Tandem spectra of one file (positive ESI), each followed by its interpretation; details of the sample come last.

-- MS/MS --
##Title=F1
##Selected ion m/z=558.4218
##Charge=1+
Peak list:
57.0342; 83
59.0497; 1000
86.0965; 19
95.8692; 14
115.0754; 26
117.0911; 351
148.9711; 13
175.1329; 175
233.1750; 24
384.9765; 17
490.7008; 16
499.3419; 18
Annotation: [M+NH4]+ of C27H56O10, probably PPG (9), CC(O)COC(C)COC(C)COC(C)COC(C)COC(C)COC(C)COC(C)COC(C)CO. Likely class: Organooxygen compounds. (p = 0.78). It comes off at 5.0 min.
Candidates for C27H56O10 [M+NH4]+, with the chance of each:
  PPG (9), CC(O)COC(C)COC(C)COC(C)COC(C)COC(C)COC(C)COC(C)COC(C)CO, p=78%
  none of these, p=22%
Peak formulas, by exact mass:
  175.1329 C9H19O3+
  117.0911 C6H13O2+
  59.0497 C3H7O+
  57.0342 C3H5O+

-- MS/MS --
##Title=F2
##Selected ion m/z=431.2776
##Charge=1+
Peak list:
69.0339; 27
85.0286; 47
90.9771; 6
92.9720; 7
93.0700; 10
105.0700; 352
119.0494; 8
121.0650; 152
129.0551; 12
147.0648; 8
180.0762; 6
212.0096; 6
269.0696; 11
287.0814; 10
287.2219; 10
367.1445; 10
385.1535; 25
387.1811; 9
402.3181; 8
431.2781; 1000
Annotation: [M+Na]+ of C24H40O5; a weak lead is cholic acid, CC(CCC(=O)O)C1CCC2C3C(O)CC4CC(O)CCC4(C)C3CC(O)C12C or something close to it. A better scan would help confirm this. (p = 0.53). It comes off at 5.0 min.
Candidates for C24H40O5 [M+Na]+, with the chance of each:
  cholic acid, CC(CCC(=O)O)C1CCC2C3C(O)CC4CC(O)CCC4(C)C3CC(O)C12C, p=9%
  Muricholic acid, CC(CCC(=O)O)C1CCC2C3C(O)C(O)C4CC(O)CCC4(C)C3CCC12C, p=7%
  6a,12a-Dihydroxylithocholic acid, CC(CCC(=O)O)C1CCC2C3CC(O)C4CC(O)CCC4(C)C3CC(O)C12C, p=6%
  3alpha,11beta,12beta-Trihydroxy-5beta-cholan-24-oic Acid, CC(CCC(=O)O)C1CCC2C3CCC4CC(O)CCC4(C)C3C(O)C(O)C12C, p=5%
  1,3,12-Trihydroxycholan-24-oic acid, CC(CCC(=O)O)C1CCC2C3CCC4CC(O)CC(O)C4(C)C3CC(O)C12C, p=4%
  none of these, p=69%
Peak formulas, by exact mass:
  431.2781 C24H40NaO5+ precursor
  121.0650 C8H9O+
  105.0700 C8H9+
  85.0286 C4H5O2+
  69.0339 C4H5O+

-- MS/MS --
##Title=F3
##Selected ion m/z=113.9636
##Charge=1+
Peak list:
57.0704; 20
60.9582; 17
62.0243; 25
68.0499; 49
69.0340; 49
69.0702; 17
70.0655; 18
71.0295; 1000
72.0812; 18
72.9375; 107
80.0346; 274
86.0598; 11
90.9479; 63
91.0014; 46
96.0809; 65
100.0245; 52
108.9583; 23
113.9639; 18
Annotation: Likely iron adduct ion: FeC2H4NO+. A better scan would help confirm this. (p = 0.95). It comes off at 5.0 min.

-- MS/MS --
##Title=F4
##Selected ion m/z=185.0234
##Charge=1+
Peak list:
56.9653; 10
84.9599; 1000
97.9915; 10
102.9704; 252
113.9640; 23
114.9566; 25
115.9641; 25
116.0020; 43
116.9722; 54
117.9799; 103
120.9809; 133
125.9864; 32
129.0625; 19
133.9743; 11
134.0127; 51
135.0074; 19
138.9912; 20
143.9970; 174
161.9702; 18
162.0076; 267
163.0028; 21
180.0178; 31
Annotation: Likely calcium adduct ion: CaC5H9N2O3+. (p = 0.93). It comes off at 5.0 min.

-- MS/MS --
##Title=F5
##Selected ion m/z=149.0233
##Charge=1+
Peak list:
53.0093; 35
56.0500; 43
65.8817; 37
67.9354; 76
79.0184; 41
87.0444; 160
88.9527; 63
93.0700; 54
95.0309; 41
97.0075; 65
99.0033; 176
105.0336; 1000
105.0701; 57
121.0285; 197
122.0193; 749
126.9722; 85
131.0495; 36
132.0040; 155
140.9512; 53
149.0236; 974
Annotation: The ion is C8H5O3+. A better scan would help confirm this. It comes off at 5.0 min.

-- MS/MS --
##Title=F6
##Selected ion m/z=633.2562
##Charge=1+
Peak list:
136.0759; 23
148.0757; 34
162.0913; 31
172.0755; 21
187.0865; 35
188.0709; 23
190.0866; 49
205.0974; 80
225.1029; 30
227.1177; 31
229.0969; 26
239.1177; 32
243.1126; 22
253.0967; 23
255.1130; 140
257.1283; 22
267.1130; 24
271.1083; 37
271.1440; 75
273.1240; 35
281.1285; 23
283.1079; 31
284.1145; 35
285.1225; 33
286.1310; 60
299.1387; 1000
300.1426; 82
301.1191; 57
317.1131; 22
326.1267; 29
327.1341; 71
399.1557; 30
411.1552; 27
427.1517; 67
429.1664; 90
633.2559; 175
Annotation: Ion formula probably C33H37N4O9+. (p = 0.66). It comes off at 5.0 min.
Peak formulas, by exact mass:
  633.2559 C33H37N4O9+ precursor
  429.1664 C22H25N2O7+
  427.1517 C22H23N2O7+
  327.1341 C18H19N2O4+
  301.1191 C16H17N2O4+
  299.1387 C17H19N2O3+
  271.1440 C16H19N2O2+
  255.1130 C15H15N2O2+
  205.0974 C11H13N2O2+
  190.0866 C11H12NO2+

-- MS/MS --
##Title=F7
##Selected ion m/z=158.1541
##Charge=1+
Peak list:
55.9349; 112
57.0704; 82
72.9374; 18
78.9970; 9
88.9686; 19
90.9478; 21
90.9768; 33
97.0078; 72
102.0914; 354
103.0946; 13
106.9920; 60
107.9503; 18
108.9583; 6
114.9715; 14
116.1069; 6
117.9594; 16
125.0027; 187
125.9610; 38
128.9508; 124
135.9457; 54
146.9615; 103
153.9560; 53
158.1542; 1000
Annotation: Likely formula C9H19NO ([M+H]+, ion C9H20NO+). It comes off at 5.0 min.

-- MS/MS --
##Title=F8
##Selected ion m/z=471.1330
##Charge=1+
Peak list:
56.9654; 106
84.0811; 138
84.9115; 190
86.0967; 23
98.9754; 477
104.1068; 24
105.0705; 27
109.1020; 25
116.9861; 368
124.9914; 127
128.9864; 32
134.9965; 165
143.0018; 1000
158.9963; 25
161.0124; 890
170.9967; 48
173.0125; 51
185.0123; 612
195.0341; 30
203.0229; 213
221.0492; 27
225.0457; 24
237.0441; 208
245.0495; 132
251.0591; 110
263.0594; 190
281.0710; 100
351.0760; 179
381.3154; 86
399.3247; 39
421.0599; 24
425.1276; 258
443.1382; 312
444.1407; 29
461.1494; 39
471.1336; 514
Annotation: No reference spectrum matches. No confident formula. Mass differences fit CO to 443.1382, CH2O2 to 425.1276. By mass alone: 84.0811 C5H10N+. It comes off at 5.1 min.

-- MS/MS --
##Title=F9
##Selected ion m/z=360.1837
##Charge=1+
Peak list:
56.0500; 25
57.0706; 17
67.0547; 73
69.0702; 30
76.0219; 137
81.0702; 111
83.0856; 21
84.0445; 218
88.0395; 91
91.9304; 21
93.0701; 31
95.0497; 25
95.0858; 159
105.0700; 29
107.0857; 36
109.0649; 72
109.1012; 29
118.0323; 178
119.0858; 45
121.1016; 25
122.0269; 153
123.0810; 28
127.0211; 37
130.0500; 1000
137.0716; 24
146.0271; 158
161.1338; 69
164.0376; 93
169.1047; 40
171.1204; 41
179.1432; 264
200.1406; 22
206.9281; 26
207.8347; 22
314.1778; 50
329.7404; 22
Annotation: Likely formula C17H29NO5S ([M+H]+, ion C17H30NO5S+). Likely class: Carboxylic acids and derivatives. (p = 0.83). It comes off at 5.1 min.
Candidates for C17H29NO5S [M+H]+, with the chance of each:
  CCCCCCCC=CC(CC(=O)O)SCC(NC(C)=O)C(=O)O (in silico), p=10%
  CCCCCCCCC1OC(=O)CC1SCC(NC(C)=O)C(=O)O (in silico), p=3%
  none of these, p=87%
Peak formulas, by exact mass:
  314.1778 C16H28NO3S+ (CH2O2 lost)
  179.1432 C12H19O+
  171.1204 C10H19S+
  164.0376 C5H10NO3S+
  146.0271 C5H8NO2S+
  130.0500 C5H8NO3+
  122.0269 C3H8NO2S+
  119.0858 C9H11+
  118.0323 C4H8NOS+
  109.0649 C7H9O+
  95.0858 C7H11+
  88.0395 C3H6NO2+
  84.0445 C4H6NO+
  81.0702 C6H9+
  76.0219 C2H6NS+
  67.0547 C5H7+

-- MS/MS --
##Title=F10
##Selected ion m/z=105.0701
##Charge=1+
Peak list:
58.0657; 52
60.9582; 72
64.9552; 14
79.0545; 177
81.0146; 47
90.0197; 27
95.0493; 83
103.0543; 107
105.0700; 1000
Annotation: The ion is C8H9+. It comes off at 5.1 min.

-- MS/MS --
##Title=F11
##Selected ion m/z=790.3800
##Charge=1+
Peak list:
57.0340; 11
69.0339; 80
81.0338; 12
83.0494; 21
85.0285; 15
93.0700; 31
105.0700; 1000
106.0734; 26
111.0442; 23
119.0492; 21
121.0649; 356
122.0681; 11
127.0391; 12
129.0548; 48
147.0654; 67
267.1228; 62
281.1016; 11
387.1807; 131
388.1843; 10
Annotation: Likely formula C22H26O6 ([2M+NH4]+, ion C44H56NO12+). This ion alone may not settle the call. (p = 0.79). It comes off at 5.1 min.
Peak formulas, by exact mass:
  387.1807 C22H27O6+
  267.1228 C14H19O5+
  147.0654 C6H11O4+
  129.0548 C6H9O3+
  121.0649 C8H9O+
  105.0700 C8H9+
  69.0339 C4H5O+

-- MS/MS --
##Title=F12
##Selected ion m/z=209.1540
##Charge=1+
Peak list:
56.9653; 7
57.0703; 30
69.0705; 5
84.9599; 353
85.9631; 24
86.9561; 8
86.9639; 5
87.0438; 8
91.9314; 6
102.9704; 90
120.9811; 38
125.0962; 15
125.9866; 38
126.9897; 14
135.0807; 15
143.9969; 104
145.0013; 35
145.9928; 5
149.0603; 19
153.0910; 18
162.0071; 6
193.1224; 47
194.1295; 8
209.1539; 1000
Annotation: Ion formula probably C13H21O2+. This ion alone may not settle the call. It comes off at 5.1 min.

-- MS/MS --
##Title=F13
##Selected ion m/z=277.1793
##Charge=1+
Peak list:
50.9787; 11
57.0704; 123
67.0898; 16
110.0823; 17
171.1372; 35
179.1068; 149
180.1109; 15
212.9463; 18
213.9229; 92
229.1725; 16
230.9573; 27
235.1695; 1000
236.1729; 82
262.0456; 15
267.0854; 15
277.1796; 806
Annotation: Ion formula probably C17H25O3+. A better scan would help confirm this. (p = 0.86). It comes off at 5.1 min.
Candidates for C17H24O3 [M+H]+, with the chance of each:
  shogaol, CCCCCC=CC(=O)CCc1ccc(O)c(OC)c1, p=25%
  none of these, p=75%
Peak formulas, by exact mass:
  277.1796 C17H25O3+ precursor
  235.1695 C15H23O2+ (C2H2O lost)
  179.1068 C11H15O2+ (C6H10O lost)
  57.0704 C4H9+

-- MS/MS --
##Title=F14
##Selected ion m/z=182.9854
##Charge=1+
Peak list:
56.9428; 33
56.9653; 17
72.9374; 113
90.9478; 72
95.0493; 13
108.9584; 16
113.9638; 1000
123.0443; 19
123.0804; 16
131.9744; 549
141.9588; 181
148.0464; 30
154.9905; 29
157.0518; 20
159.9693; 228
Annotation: Reads as inorganic or metal-containing ion. (p = 0.80). It comes off at 5.1 min.

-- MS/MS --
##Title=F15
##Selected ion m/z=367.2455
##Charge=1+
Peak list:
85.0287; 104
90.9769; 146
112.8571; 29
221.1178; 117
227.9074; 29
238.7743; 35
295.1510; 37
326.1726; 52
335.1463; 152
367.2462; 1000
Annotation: Ion formula probably C19H36NaO5+. This ion alone may not settle the call. It comes off at 5.2 min.
